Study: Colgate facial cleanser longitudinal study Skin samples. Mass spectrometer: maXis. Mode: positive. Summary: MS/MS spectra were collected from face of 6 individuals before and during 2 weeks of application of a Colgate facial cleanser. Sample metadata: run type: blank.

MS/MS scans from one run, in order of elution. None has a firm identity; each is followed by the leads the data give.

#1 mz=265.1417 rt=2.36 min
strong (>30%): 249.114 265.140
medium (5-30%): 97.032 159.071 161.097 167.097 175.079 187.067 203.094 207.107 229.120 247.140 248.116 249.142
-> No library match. Formula: undetermined. Precursor loses NH3 to 248.116, 2 H2O to 229.120.

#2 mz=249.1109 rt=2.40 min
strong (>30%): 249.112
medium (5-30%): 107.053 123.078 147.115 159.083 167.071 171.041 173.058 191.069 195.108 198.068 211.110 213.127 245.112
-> Best ion formula, uncertain: C14H17O4+. This scan alone may not settle the call.

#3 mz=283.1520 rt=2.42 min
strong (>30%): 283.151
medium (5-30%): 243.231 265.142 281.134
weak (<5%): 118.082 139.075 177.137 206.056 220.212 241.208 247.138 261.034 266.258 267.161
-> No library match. Formula: undetermined. Precursor loses H2O to 265.142.

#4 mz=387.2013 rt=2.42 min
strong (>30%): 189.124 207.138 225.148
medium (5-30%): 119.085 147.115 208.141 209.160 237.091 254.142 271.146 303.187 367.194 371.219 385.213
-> C19H31O8+; most likely C19H30O8 as [M+H]+. No structure assigned. Much of the strong signal is not assigned to this ion.

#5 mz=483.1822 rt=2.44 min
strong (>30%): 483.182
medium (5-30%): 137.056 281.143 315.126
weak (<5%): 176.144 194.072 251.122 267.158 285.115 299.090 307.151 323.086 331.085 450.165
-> Tentatively CC(CCc1ccc(O)cc1)OC1OC(COC2OCC(O)(CO)C2O)C(O)C(O)C1O or a related isomer (C21H32O11, [M+Na]+). Another ion of the same compound would help confirm this. (p = 0.59).
Fragment ions: 483.182: C21H32NaO11+ (precursor); 315.126: C11H23O10+ (C10H9NaO lost); 307.151: C15H24NaO5+ (C6H8O6 lost); 285.115: C10H21O9+ (C11H11NaO2 lost); 137.056: C6H10NaO2+

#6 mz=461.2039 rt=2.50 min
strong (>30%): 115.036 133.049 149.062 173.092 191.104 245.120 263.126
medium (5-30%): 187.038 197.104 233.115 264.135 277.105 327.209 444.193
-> Ion formula C21H33O11+; adduct and structure open. This scan alone may not settle the call. Much of the strong signal is not assigned to this ion.

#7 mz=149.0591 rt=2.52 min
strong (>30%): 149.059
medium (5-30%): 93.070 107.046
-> Best ion formula, uncertain: C9H9O2+. This scan alone may not settle the call. (p = 0.86).
Ranked candidates: 3-(4-hydroxyphenyl)propionic acid, O=C(O)CCc1ccc(O)cc1 as [M+H-H2O]+ (0.30); 3-(2-hydroxyphenyl)propanoate, O=C(O)CCc1ccccc1O as [M+H-H2O]+ (0.07); 2-methylidene-6H-cyclohepta[d][1,3]dioxole, C=C1OC2=C(C=CCC=C2)O1 as [M+H]+ (0.06); something else (0.57)
Fragment ions: 149.059: C9H9O2+ (precursor); 93.070: C7H9+ (C2O2 lost)

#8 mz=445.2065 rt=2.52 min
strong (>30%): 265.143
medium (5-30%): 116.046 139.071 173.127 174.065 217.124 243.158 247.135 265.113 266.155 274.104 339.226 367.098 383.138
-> C21H33O10+; most likely C21H32O10 as [M+H]+. No structure assigned. (p = 0.72).
Ranked candidates for C21H32O10 [M+H]+: dihydrophaseic acid 4-O-glucoside, CC(C=CC1(O)C2(C)COC1(C)CC(OC1OC(CO)C(O)C(O)C1O)C2)=CC(=O)O (0.28); something else (0.72)
Fragment ions: 265.143: C15H21O4+ (C6H12O6 lost); 243.158: C13H23O4+; 217.124: C14H17O2+

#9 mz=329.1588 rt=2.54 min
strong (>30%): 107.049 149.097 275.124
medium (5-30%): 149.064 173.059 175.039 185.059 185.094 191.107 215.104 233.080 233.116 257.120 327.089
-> C16H25O7+; most likely C16H24O7 as [M+H]+. No structure assigned. This scan alone may not settle the call. (p = 0.93).
Ranked candidates for C16H24O7 [M+H]+: Rhododendrin, CC(CCc1ccc(O)cc1)OC1OC(CO)C(O)C(O)C1O (0.34); CC(O)CCc1ccc(OC2OC(CO)C(O)C(O)C2O)cc1 (0.05); something else (0.61)
Fragment ions: 233.116: C14H17O3+ (C2H8O4 lost); 233.080: C13H13O4+ (C3H12O3 lost); 191.107: C12H15O2+ (C4H10O5 lost); 175.039: C10H7O3+ (C6H18O4 lost); 173.059: C11H9O2+ (C5H16O5 lost); 149.097: C10H13O+ (C6H12O6 lost); 107.049: C7H7O+

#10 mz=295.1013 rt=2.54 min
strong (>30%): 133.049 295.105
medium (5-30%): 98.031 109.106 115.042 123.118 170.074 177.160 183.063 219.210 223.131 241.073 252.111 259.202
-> Best ion formula, uncertain: C11H19O9+. Possibly formed in the source. Much of the strong signal is not assigned to this ion.

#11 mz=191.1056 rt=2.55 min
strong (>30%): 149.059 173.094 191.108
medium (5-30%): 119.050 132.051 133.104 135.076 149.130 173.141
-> Ion formula C12H15O2+; adduct and structure open. This scan alone may not settle the call.

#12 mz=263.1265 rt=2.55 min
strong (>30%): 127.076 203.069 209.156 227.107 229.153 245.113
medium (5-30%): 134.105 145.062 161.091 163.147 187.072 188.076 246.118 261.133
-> Ion formula C15H19O4+; adduct and structure open. Much of the strong signal is not assigned to this ion.

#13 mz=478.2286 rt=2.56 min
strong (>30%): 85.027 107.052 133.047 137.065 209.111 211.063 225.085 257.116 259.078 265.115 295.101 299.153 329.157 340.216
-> Ion formula C21H36NO11+; adduct and structure open.

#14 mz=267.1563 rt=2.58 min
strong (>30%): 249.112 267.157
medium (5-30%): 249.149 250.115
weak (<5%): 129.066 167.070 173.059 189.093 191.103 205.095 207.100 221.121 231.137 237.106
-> Ion formula C13H24NaO4+; adduct and structure open.

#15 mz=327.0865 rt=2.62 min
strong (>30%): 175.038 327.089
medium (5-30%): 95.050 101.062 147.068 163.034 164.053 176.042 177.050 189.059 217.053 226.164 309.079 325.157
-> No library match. Formula: undetermined.

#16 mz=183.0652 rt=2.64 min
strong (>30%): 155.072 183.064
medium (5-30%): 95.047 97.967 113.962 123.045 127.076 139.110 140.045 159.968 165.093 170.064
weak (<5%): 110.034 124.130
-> Ion formula C9H11O4+; adduct and structure open. This scan alone may not settle the call.

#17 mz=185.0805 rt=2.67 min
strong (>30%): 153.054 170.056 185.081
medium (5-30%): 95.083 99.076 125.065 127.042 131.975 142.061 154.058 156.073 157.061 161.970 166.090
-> C9H13O4+; most likely C9H12O4 as [M+H]+. No structure assigned.

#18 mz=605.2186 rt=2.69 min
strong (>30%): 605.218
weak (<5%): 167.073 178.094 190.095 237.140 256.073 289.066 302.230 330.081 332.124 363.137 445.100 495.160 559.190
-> Best ion formula, uncertain: C28H38NaO13+. This scan alone may not settle the call. (p = 0.84).
Fragment ions: 605.218: C28H38NaO13+ (precursor); 445.100: C18H21O13+ (C10H17Na lost)

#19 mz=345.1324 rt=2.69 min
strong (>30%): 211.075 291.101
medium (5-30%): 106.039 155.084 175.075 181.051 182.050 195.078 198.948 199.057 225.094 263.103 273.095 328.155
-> C19H21O6+; most likely C19H20O6 as [M+H]+. No structure assigned. Much of the strong signal is not assigned to this ion.

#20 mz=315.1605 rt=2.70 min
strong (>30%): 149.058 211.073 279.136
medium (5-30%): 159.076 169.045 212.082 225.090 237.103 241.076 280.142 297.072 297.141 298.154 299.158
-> C19H23O4+; most likely C19H22O4 as [M+H]+. No structure assigned. This scan alone may not settle the call. (p = 0.77).
Fragment ions: 279.136: C19H19O2+ (2 H2O lost); 225.090: C15H13O2+ (C4H10O2 lost)

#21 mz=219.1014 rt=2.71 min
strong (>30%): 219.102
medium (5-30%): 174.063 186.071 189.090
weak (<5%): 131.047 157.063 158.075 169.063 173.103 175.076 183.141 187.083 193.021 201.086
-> Best ion formula, uncertain: C13H15O3+.

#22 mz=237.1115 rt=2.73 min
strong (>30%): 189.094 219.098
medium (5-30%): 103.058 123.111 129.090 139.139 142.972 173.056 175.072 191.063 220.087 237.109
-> Ion formula C13H17O4+; adduct and structure open. This scan alone may not settle the call.

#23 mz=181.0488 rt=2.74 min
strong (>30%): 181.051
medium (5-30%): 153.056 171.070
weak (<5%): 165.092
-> C9H9O4+; most likely C9H8O4 as [M+H]+. No structure assigned.

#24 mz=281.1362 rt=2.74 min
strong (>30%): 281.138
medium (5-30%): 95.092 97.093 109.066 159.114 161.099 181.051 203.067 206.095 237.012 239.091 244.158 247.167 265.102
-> Best ion formula, uncertain: C15H21O5+. This scan alone may not settle the call.

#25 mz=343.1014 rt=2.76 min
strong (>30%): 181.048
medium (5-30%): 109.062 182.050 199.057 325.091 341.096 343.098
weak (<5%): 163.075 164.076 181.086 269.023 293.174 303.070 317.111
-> C15H19O9+; most likely C15H18O9 as [M+H]+. No structure assigned. This scan alone may not settle the call. (p = 0.77).
Fragment ions: 325.091: C15H17O8+ (H2O lost); 303.070: C12H15O9+ (C3H4 lost); 181.086: C10H13O3+ (C5H6O6 lost); 181.048: C9H9O4+ (C6H10O5 lost); 163.075: C10H11O2+ (C5H8O7 lost)

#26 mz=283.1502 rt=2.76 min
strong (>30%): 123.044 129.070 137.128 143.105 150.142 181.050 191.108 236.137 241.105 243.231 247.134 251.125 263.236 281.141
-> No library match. Formula: undetermined. Precursor loses CH4O to 251.125. Fragments with one fitting formula: 129.070 C10H9+.

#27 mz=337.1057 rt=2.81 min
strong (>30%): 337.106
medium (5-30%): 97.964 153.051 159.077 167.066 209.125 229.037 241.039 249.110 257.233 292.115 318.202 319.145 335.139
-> Best ion formula, uncertain: C18H18NaO5+. Another ion of the same compound would help confirm this.

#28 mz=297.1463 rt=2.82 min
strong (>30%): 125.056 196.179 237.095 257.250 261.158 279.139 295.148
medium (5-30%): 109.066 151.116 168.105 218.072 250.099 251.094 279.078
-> Ion formula C19H21O3+; adduct and structure open. This scan alone may not settle the call. Much of the strong signal is not assigned to this ion.

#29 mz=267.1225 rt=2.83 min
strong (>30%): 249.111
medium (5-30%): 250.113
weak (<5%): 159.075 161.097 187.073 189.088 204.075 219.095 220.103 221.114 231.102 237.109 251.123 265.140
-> Best ion formula, uncertain: C14H19O5+. This scan alone may not settle the call. (p = 0.76).
Fragment ions: 249.111: C14H17O4+ (H2O lost)
